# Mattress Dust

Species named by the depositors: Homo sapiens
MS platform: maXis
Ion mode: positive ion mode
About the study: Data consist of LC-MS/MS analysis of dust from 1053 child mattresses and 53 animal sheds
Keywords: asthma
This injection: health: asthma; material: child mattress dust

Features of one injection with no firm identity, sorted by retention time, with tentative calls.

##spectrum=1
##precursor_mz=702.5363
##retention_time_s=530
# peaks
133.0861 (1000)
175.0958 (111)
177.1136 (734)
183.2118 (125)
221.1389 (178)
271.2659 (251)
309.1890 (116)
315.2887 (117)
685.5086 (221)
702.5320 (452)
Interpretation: Ion C35H76NO12+, likely [M+NH4]+ of C35H72O12; structure open.
Structure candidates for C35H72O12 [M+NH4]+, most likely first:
- 32% CCCCCCCCCCCCCOCCOCCOCCOCCOCCOCCOCCOCCOCCOCCOCCO
- 4% CC(C)CCCCCCCCCCOCCOCCOCCOCCOCCOCCOCCOCCOCCOCCOCCO
- 64% other
Fragment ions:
- 175.0958: C8H15O4+
- 183.2118: C13H27+
- 221.1389: C10H21O5+
- 271.2659: C17H35O2+
- 309.1890: C14H29O7+
- 315.2887: C19H39O3+
- 685.5086: C35H73O12+
- 702.5320: precursor

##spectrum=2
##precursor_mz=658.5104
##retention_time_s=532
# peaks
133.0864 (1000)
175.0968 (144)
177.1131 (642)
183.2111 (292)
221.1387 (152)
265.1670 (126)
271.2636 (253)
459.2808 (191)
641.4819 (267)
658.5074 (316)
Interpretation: [M+NH4]+ of C33H68O11; a weak lead is C13-Alcohol-10-ethoxylate, CCCCCCCCCCCCCOCCOCCOCCOCCOCCOCCOCCOCCOCCOCCO or something close to it. Class: Organooxygen compounds.
Structure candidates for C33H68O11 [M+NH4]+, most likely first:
- 41% C13-Alcohol-10-ethoxylate, CCCCCCCCCCCCCOCCOCCOCCOCCOCCOCCOCCOCCOCCOCCO
- 4% CC(C)CCCCCCCCCCOCCOCCOCCOCCOCCOCCOCCOCCOCCOCCO
- 55% other
Fragment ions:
- 175.0968: C8H15O4+
- 183.2111: C13H27+
- 221.1387: C10H21O5+
- 271.2636: C17H35O2+
- 459.2808: C20H43O11+
- 641.4819: C33H69O11+
- 658.5074: precursor

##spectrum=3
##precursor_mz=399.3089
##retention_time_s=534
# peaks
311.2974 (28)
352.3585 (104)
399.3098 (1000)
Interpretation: The ion is C21H44NaO5+. Another ion of the same compound would help confirm this.

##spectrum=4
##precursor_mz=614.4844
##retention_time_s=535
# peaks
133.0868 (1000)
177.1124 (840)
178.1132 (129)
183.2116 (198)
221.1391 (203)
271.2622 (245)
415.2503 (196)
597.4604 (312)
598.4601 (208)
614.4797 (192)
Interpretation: [M+NH4]+ of C31H64O10; a weak lead is CCCCCCCCCCCCCOCCOCCOCCOCCOCCOCCOCCOCCOCCO or something close to it. Class: Organooxygen compounds.
Structure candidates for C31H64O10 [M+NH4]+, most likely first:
- 37% CCCCCCCCCCCCCOCCOCCOCCOCCOCCOCCOCCOCCOCCO
- 6% CC(C)CCCCCCCCCCOCCOCCOCCOCCOCCOCCOCCOCCOCCO
- 4% CCCCCCCCCCC(C)COCCOCCOCCOCCOCCOCCOCCOCCOCCO
- 53% other
Fragment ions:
- 183.2116: C13H27+
- 221.1391: C10H21O5+
- 271.2622: C17H35O2+
- 415.2503: C18H39O10+
- 597.4604: C31H65O10+
- 614.4797: precursor

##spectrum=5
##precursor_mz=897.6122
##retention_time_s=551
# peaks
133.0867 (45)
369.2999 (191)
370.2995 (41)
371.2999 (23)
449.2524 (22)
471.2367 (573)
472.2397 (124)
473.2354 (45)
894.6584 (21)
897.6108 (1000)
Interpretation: Tentative composition C44H90NaO16+. Another ion of the same compound would help confirm this.

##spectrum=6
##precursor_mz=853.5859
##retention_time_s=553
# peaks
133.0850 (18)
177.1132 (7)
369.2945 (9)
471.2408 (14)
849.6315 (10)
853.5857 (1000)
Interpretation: Ion C42H86NaO15+, likely [M+Na]+ of C42H86O15; structure open. Another ion of the same compound would help confirm this.
Fragment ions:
- 369.2945: C20H42NaO4+
- 471.2408: C20H39O12+
- 853.5857: precursor

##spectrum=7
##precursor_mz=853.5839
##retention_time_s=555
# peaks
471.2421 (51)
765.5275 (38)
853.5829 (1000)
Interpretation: Ion C42H86NaO15+, likely [M+Na]+ of C42H86O15; structure open. Another ion of the same compound would help confirm this.
Fragment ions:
- 471.2421: C20H39O12+
- 853.5829: precursor

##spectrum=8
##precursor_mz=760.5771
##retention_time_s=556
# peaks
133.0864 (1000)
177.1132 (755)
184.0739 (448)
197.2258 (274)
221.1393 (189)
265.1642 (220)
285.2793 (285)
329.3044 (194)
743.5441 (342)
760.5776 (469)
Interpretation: No annotation.
